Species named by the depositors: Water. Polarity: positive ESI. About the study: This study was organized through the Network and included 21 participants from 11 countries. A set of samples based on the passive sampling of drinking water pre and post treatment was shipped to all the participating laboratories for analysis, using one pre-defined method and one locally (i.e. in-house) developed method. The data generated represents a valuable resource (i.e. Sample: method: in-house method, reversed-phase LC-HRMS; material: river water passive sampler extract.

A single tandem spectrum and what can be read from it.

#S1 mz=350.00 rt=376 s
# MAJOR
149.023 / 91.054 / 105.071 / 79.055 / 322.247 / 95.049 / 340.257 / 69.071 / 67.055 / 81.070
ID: By mass alone: 95.049 C6H7O+, 91.054 C7H7+, 81.070 C6H9+, 79.055 C6H7+. Possible markers: 91.054 (benzyl or tropylium).
